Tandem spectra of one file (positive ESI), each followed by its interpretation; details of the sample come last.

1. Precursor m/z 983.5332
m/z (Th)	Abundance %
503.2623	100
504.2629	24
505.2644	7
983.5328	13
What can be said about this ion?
Ion formula probably C52H80NaO16+. Eluted at 215 s.

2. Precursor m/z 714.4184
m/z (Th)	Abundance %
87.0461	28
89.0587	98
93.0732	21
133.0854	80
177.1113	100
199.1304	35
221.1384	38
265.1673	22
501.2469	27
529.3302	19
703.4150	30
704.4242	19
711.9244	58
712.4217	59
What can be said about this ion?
Low-mass fragments fit 89.0587 C4H9O2+. Commonly read as 89.0587 (polyethylene glycol unit), though other structures fit. No confident formula. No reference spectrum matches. Eluted at 224 s.

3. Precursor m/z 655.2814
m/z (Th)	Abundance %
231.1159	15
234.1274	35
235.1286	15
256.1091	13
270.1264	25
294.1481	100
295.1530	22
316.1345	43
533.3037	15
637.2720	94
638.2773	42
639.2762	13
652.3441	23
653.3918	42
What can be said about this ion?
Precursor loses H2O to 637.2720. Ranked ion formulas (unconfirmed): C41H39N2O6+, score 0.18. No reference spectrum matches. Eluted at 388 s.

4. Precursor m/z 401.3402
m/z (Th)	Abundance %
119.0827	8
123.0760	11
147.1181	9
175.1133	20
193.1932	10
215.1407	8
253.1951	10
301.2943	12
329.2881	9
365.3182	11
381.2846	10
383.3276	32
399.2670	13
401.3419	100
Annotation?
Ion formula C27H45O2+; adduct and structure open. A better scan would help confirm this. Eluted at 502 s.

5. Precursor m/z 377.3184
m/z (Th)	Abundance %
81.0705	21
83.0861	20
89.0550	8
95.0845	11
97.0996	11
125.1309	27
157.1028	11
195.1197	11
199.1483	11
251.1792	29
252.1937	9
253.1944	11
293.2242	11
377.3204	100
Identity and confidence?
Ion formula C28H41+; adduct and structure open. A better scan would help confirm this. Eluted at 553 s.

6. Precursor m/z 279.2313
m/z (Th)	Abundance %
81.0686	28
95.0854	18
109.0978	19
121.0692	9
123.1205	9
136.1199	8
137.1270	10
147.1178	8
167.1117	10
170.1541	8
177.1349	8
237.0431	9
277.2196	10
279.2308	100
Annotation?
Ion formula C18H31O2+; adduct and structure open. Eluted at 569 s.

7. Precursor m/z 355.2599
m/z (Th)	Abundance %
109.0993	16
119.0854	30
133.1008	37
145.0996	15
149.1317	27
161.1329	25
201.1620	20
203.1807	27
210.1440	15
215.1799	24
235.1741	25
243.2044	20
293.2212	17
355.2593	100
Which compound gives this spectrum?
Ion formula probably C22H36NaO2+. A better scan would help confirm this. Eluted at 595 s.

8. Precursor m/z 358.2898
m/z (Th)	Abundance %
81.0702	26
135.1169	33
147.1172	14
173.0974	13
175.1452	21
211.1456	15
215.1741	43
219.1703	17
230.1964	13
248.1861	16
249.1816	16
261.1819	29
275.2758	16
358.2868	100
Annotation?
Low-mass fragments fit 147.1172 C11H15+, 135.1169 C10H15+, 81.0702 C6H9+. No confident formula. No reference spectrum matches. Eluted at 616 s.

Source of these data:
Source: Homo sapiens
Acquired on: maXis
Study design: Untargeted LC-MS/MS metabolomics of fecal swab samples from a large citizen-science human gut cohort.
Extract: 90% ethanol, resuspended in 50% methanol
Clinical group: unhealthy (not otherwise specified)
Material: feces
Dataset: AmericanGut3K dataset
